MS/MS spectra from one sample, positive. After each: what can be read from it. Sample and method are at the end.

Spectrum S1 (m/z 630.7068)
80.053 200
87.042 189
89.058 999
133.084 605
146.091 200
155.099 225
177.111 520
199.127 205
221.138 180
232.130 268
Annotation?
Fragments with one fitting formula: 146.091 C5H12N3O2+. No formula scored well. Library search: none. Retention 4.0 min.

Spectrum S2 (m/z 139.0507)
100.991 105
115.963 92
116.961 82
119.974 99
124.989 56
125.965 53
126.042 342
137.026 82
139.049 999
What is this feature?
Tentative composition C6H7N2O2+. This scan alone may not settle the call. Retention 1.7 min.

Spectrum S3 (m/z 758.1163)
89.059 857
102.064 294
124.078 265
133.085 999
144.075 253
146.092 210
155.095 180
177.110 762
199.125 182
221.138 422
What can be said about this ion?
Fragments with one fitting formula: 89.059 C4H9O2+. Possible markers: 89.059 (polyethylene glycol unit). No formula scored well. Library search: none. Retention 4.5 min.

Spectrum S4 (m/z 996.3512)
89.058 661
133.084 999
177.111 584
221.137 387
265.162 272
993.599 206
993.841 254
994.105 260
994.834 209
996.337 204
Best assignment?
No formula scored well. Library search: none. Retention 4.4 min.

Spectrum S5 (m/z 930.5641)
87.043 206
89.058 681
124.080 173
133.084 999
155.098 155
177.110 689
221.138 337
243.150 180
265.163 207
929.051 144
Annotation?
No formula scored well. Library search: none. Retention 4.4 min.

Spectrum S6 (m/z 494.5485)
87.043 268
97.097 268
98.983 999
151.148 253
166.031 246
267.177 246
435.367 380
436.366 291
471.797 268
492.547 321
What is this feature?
Fragments with one fitting formula: 151.148 C11H19+, 87.043 C4H7O2+. No formula scored well. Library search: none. Retention 9.8 min.

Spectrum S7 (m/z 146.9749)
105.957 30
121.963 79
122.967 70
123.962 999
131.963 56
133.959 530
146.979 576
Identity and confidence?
Reads as inorganic or metal-containing ion. Retention 8.4 min.

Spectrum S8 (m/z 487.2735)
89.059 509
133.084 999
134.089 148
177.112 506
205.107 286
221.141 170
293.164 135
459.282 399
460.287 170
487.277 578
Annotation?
Composition C21H43O12+; not identified further. This scan alone may not settle the call. Retention 3.0 min.

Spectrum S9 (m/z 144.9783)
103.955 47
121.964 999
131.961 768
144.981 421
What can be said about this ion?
Reads as inorganic or metal-containing ion. Retention 7.2 min.

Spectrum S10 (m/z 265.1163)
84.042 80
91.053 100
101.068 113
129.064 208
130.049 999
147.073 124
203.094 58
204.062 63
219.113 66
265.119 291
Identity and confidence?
[M+H]+ of C13H16N2O4; best candidate, uncertain: Phenylacetylglutamine, NC(=O)CCC(NC(=O)Cc1ccccc1)C(=O)O. Class: Carboxylic acids and derivatives. This scan alone may not settle the call. Retention 2.1 min.
Peak assignments: 91.053 = C7H7+ | 130.049 = C5H8NO3+ | 219.113 = C12H15N2O2+ (CH2O2 lost) | 265.119 = C13H17N2O4+ precursor
Structure candidates for C13H16N2O4 [M+H]+, most likely first: Phenylacetylglutamine, NC(=O)CCC(NC(=O)Cc1ccccc1)C(=O)O (0.52) | not listed (0.48)

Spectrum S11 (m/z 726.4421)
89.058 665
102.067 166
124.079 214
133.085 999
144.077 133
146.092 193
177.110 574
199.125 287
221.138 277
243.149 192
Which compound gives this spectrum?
Fragments with one fitting formula: 146.092 C5H12N3O2+. No formula scored well. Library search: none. Retention 4.1 min.

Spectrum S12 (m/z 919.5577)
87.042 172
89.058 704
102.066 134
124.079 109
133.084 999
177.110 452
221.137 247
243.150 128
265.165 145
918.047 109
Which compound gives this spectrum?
No formula scored well. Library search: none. Retention 4.4 min.

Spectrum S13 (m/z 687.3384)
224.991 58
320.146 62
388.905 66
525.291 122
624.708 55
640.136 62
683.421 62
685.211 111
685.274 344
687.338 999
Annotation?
Tentative composition C35H52NaO12+. This scan alone may not settle the call. Retention 2.7 min.

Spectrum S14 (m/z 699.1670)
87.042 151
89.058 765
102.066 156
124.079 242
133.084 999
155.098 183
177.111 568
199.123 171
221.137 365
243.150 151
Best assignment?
No formula scored well. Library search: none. Retention 4.2 min.

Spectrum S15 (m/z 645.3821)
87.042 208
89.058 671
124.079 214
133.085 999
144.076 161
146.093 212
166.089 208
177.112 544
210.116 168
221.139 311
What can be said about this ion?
Fragments with one fitting formula: 144.076 C5H10N3O2+. No formula scored well. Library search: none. Retention 4.0 min.

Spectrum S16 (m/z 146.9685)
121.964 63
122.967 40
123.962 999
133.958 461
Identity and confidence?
Reads as inorganic or metal-containing ion. Retention 10.2 min.

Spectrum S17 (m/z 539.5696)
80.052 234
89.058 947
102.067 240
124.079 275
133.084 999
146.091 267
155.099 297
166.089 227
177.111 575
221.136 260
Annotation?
Fragments with one fitting formula: 146.091 C5H12N3O2+. No formula scored well. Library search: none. Retention 4.0 min.

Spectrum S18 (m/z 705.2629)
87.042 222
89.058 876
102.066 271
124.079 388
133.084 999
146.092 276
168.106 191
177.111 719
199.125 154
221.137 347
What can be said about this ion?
Candidate ion formulas, none certain: C31H36F3N8O8+, score 0.84. If right, neutral C31H35F3N8O8, [M+H]+. If C31H36F3N8O8+: main product ions: 146.092 C5H12N3O2+, 102.066 C3H8N3O+. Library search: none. Retention 4.5 min.

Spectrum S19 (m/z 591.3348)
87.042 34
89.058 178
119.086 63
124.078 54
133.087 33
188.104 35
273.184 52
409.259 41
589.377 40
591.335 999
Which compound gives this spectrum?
Fragments with one fitting formula: 119.086 C9H11+. No formula scored well. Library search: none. Retention 5.4 min.

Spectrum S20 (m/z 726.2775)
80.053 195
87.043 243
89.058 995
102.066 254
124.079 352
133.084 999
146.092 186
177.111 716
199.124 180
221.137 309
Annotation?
Fragments with one fitting formula: 146.092 C5H12N3O2+. No formula scored well. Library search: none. Retention 4.5 min.

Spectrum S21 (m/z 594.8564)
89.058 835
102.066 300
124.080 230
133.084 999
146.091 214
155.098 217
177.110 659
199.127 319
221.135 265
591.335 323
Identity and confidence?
Fragments with one fitting formula: 146.091 C5H12N3O2+. No formula scored well. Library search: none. Retention 4.1 min.

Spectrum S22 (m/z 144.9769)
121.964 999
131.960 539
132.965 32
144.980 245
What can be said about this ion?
Reads as inorganic or metal-containing ion. Retention 8.1 min.

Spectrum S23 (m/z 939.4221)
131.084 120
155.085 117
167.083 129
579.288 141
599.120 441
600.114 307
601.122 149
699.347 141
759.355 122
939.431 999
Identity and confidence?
Mass differences fit C6H12O6 to 759.355. Fragments with one fitting formula: 155.085 C12H11+. No formula scored well. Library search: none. Retention 6.0 min.

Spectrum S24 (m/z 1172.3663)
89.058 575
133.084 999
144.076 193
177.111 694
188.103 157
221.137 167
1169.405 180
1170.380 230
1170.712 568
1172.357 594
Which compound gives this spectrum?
No formula scored well. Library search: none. Retention 4.4 min.

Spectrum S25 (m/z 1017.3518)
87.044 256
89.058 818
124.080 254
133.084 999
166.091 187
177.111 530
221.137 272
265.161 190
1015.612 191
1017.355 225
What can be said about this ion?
Fragments with one fitting formula: 87.044 C4H7O2+. No formula scored well. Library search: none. Retention 4.4 min.

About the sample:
Source: Homo sapiens
Instrument: maXis impact HD
Method: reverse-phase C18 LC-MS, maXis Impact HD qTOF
Extract: 90% ethanol-water
Material: stool (fecal swab)
Data set: American Gut Phase 1 - Metabolomics
Tags: human, stool, fecal, metabolome
